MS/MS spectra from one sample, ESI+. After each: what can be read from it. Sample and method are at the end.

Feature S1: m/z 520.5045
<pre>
Masse 256.2296, Int. 47;
Masse 264.2285, Int. 999 [C17H30NO+];
Masse 282.2433, Int. 77 [C17H32NO2+];
Masse 490.4986, Int. 150 [C33H64NO+ loss of CH2O];
Masse 502.4963, Int. 949 [C34H64NO+ loss of H2O]
</pre>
Best ion formula, uncertain: C34H66NO2+. Class: Sphingolipids. A better scan would help confirm this. tR 45.0 min.

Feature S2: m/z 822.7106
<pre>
Masse 184.0284, Int. 56;
Masse 292.2739, Int. 539;
Masse 642.6871, Int. 999 [C45H88N+];
Masse 643.6909, Int. 63;
Masse 644.7048, Int. 146 [C45H90N+];
Masse 660.6887, Int. 285
</pre>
Probably HexCer 44:1;O2, C50H97NO8, as [M+H-H2O]+. A better scan would help confirm this. tR 60.9 min.

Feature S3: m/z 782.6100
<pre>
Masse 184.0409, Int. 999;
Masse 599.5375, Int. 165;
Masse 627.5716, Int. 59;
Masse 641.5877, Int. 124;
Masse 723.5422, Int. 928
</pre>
Mass differences fit C3H9N to 723.5422, C2H8NO4P to 641.5877. tR 45.8 min.

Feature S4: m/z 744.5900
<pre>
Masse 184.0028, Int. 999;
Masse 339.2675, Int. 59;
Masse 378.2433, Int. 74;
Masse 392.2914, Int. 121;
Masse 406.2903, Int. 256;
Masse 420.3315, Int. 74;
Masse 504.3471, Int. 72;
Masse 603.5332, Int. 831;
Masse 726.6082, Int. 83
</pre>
Tentative formulas, best first: C42H83NO7P+ (86% of fragment height). tR 55.5 min.

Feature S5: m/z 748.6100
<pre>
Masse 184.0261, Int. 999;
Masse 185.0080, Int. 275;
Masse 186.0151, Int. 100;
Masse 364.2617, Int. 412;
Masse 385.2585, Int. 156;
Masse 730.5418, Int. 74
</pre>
Tentative formulas, best first: C42H87NO7P+ (92% of fragment height). tR 49.5 min.

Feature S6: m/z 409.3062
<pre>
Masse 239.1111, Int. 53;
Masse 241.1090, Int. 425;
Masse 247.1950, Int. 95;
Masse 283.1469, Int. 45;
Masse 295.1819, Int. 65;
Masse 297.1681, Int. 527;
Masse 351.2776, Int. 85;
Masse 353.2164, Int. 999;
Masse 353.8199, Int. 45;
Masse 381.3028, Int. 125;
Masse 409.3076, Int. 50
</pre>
Best ion formula, uncertain: C28H41O2+. A better scan would help confirm this. Some main peaks are unassigned, so the spectrum may be mixed. tR 40.8 min.

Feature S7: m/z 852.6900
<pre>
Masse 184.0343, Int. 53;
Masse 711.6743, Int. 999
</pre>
Probably HexCer 42:0;O3, C48H95NO9, as [M+Na]+. Another ion of the same compound would help confirm this. tR 58.5 min.

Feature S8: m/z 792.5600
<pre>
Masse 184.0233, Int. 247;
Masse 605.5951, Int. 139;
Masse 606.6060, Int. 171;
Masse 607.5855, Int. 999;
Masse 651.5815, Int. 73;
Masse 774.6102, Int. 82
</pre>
Best ion formula, uncertain: C45H79NO8P+. tR 34.3 min.

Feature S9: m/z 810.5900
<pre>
Masse 184.0248, Int. 999 [C7H6NO5+];
Masse 184.9368, Int. 57;
Masse 482.3914, Int. 308 [C25H57NO5P+];
Masse 490.3524, Int. 48 [C29H48NO5+];
Masse 508.3868, Int. 43;
Masse 625.5577, Int. 402 [C42H73O3+];
Masse 630.6450, Int. 143 [C43H84NO+];
Masse 648.7402, Int. 66;
Masse 669.5435, Int. 136;
Masse 751.5319, Int. 54 [C43H76O8P+ loss of C3H9N];
Masse 767.6129, Int. 45;
Masse 792.6570, Int. 271;
Masse 793.5358, Int. 62
</pre>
Best ion formula, uncertain: C46H85NO8P+. A better scan would help confirm this. tR 35.2 min.

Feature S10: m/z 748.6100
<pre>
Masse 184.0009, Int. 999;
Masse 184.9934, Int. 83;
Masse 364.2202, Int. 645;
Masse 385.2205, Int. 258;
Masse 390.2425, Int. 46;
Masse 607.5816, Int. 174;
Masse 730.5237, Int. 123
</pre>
Tentative formulas, best first: C42H87NO7P+ (87% of fragment height). tR 61.4 min.

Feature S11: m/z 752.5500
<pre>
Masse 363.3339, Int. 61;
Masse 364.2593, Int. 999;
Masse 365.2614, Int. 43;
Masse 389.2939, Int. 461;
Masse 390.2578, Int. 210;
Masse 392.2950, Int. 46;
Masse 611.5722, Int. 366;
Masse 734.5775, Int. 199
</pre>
Tentative formulas, best first: C43H79NO7P+ (91% of fragment height). tR 46.8 min.

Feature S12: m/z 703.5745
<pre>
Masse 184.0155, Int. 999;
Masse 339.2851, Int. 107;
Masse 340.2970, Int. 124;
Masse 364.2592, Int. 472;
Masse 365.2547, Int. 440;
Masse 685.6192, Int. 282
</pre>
Tentative formulas, best first: C39H80N2O6P+ (85% of fragment height). tR 54.3 min.

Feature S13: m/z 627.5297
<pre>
Masse 91.0536, Int. 222 [C7H7+];
Masse 93.0693, Int. 133 [C7H9+];
Masse 95.0849, Int. 394 [C7H11+];
Masse 97.0641, Int. 42 [C6H9O+];
Masse 97.1006, Int. 117 [C7H13+];
Masse 105.0692, Int. 140 [C8H9+];
Masse 107.0848, Int. 99 [C8H11+];
Masse 109.1004, Int. 228 [C8H13+];
Masse 111.1160, Int. 70 [C8H15+];
Masse 117.0689, Int. 74 [C9H9+];
Masse 119.0847, Int. 276 [C9H11+];
Masse 121.1002, Int. 123 [C9H13+];
Masse 123.1159, Int. 131 [C9H15+];
Masse 131.0844, Int. 114 [C10H11+];
Masse 133.1001, Int. 195 [C10H13+];
Masse 135.1158, Int. 52 [C10H15+];
Masse 137.1313, Int. 56 [C10H17+];
Masse 145.0998, Int. 51 [C11H13+];
Masse 147.1158, Int. 88 [C11H15+];
Masse 157.0999, Int. 59 [C12H13+];
Masse 161.1319, Int. 41 [C12H17+];
Masse 171.1154, Int. 66 [C13H15+];
Masse 175.1470, Int. 49 [C13H19+];
Masse 203.1778, Int. 176 [C15H23+];
Masse 269.2258, Int. 71 [C20H29+];
Masse 341.3022, Int. 999 [C21H41O3+];
Masse 395.3118, Int. 79 [C24H43O4+];
Masse 627.5284, Int. 232 [C41H71O4+ precursor]
</pre>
Best ion formula, uncertain: C41H71O4+. tR 55.0 min.

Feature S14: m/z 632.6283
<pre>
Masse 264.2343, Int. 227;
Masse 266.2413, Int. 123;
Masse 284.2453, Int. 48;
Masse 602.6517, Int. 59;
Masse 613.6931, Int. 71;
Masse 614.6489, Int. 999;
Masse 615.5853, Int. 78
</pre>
Reads as inorganic or metal-containing ion. A better scan would help confirm this. tR 58.3 min.

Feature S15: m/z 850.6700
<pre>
Masse 184.0723, Int. 326 [C5H15NO4P+];
Masse 850.6696, Int. 999 [C50H93NO7P+ precursor]
</pre>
Best ion formula, uncertain: C50H93NO7P+. A better scan would help confirm this. tR 57.1 min.

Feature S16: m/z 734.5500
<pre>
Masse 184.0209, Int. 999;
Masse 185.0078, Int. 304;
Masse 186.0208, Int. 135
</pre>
Best ion formula, uncertain: C41H78NNaO6P+. Another ion of the same compound would help confirm this. tR 37.9 min.

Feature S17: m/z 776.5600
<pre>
Masse 184.0404, Int. 311;
Masse 185.0329, Int. 47 [C6H11NaO3P+];
Masse 385.2840, Int. 348;
Masse 387.3028, Int. 44;
Masse 390.2762, Int. 107;
Masse 392.3187, Int. 999;
Masse 591.5737, Int. 62 [C39H75O3+];
Masse 635.5795, Int. 67;
Masse 733.5689, Int. 84;
Masse 758.5736, Int. 171
</pre>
Tentatively the lipid PE O-38:4 (C43H80NO7P, [M+Na]+). Another ion of the same compound would help confirm this. tR 51.8 min.

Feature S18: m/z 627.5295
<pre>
Masse 91.0537, Int. 203 [C7H7+];
Masse 93.0693, Int. 144 [C7H9+];
Masse 95.0849, Int. 373 [C7H11+];
Masse 97.1007, Int. 129 [C7H13+];
Masse 105.0690, Int. 164 [C8H9+];
Masse 107.0847, Int. 99 [C8H11+];
Masse 109.1004, Int. 225 [C8H13+];
Masse 111.1160, Int. 79 [C8H15+];
Masse 117.0690, Int. 74 [C9H9+];
Masse 119.0847, Int. 255 [C9H11+];
Masse 121.1004, Int. 116 [C9H13+];
Masse 123.1159, Int. 144 [C9H15+];
Masse 131.0846, Int. 92 [C10H11+];
Masse 133.1002, Int. 206 [C10H13+];
Masse 135.1160, Int. 44 [C10H15+];
Masse 137.1314, Int. 51 [C10H17+];
Masse 145.0999, Int. 66 [C11H13+];
Masse 147.1156, Int. 102 [C11H15+];
Masse 157.1012, Int. 42 [C12H13+];
Masse 161.1316, Int. 48 [C12H17+];
Masse 171.1155, Int. 50 [C13H15+];
Masse 175.1460, Int. 55 [C13H19+];
Masse 203.1777, Int. 190 [C15H23+];
Masse 269.2248, Int. 62 [C20H29+];
Masse 339.2890, Int. 43 [C21H39O3+];
Masse 341.3023, Int. 999 [C21H41O3+];
Masse 395.3145, Int. 95 [C24H43O4+];
Masse 627.5297, Int. 154 [C41H71O4+ precursor]
</pre>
Best ion formula, uncertain: C41H71O4+. tR 58.4 min.

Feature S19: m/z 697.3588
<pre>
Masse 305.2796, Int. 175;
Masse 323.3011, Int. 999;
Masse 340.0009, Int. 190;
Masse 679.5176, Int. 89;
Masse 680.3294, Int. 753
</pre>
Tentative formulas, best first: C36H54N2NaO10+ (81% of fragment height); C37H53N4O7S+ (78% of fragment height); C40H49N4O7+ (78% of fragment height). Mass differences fit NH3 to 680.3294. tR 49.9 min.

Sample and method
Source: Homo sapiens
Acquired on: LTQ Orbitrap Velos
Preparation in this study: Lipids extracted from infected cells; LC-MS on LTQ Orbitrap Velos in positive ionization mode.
Treatment: icSARS-CoV infection
Method: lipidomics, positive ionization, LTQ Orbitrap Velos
Time: 60 h post-infection
Dose: MOI 5
Strain: 2B4
Material: cells
Title: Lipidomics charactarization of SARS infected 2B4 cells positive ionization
